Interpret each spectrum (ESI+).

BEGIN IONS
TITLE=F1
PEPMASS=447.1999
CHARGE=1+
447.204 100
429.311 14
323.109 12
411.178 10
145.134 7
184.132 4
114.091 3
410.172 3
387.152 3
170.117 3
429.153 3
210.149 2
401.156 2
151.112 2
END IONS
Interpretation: Neutral losses: 2 H2O to 411.178, C2H6O to 401.156. Fragments with one fitting formula: 170.117 C9H16NO2+, 114.091 C6H12NO+. Eluted at 360 s.

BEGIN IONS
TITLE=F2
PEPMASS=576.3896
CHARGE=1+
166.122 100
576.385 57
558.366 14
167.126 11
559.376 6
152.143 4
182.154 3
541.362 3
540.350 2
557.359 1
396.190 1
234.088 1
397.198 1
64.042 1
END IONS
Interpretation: Tentative formulas, best first: C33H54NO7+ (score 0.35, explains 46%). Fragments with one fitting formula: 166.122 C10H16NO+. Eluted at 354 s.

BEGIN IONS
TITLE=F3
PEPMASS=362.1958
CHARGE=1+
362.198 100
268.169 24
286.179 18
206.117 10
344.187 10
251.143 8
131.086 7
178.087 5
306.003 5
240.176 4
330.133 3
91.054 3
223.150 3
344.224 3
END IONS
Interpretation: Fragments with one fitting formula: 91.054 C7H7+. Eluted at 356 s.

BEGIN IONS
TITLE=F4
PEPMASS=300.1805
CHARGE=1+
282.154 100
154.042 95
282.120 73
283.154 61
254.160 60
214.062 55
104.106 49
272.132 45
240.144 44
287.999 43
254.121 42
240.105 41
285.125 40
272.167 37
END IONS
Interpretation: Ion formula probably C15H26NO5+. This scan alone may not settle the call. Eluted at 363 s.

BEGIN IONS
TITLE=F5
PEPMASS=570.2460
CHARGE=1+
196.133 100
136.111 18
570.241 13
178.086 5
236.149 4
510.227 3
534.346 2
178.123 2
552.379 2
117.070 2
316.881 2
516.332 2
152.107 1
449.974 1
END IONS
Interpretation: Tentative formulas, best first: C32H37NNaO7+ (score 0.29, explains 66%). Fragments with one fitting formula: 136.111 C9H14N+. Eluted at 351 s.

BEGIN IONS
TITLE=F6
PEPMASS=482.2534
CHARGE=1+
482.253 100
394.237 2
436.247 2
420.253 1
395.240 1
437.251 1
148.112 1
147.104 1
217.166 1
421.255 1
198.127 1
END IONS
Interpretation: Ion formula probably C28H36NO6+. Eluted at 353 s.
Annotated peaks: m/z 482.253 C28H36NO6+ precursor | m/z 436.247 C27H34NO4+ (CH2O2 lost) | m/z 420.253 C27H34NO3+ (CH2O3 lost) | m/z 394.237 C25H32NO3+ (C3H4O3 lost) | m/z 198.127 C14H16N+ | m/z 148.112 C10H14N+ | m/z 147.104 C10H13N+•

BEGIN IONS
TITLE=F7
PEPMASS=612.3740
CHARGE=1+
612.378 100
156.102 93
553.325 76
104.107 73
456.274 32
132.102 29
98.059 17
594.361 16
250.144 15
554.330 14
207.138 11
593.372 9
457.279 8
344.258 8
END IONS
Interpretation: Neutral losses: H2O to 594.361. Fragments with one fitting formula: 156.102 C8H14NO2+, 132.102 C6H14NO2+, 104.107 C5H14NO+, 98.059 C5H8NO+. Possible markers: 104.107 (choline). Eluted at 361 s.

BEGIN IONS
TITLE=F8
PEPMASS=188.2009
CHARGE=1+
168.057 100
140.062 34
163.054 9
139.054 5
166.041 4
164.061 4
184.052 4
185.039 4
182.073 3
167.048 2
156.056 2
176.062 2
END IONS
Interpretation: Composition C11H26NO+; not identified further. This scan alone may not settle the call. Eluted at 362 s.

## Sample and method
Source given for the study: environmental samples
Acquired on: LTQ Orbitrap Elite
Preparation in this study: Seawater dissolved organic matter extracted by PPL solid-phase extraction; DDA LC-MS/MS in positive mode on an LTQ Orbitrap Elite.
Sample metadata: material: seawater dissolved organic matter; method: positive mode DDA LC-MS/MS, LTQ Orbitrap Elite; setting: coastal pier, diel sampling; extract: PPL solid-phase extraction
Title: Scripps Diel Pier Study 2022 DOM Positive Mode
Keywords: DOM, Non-targeted LC-MS/MS, marine, diel
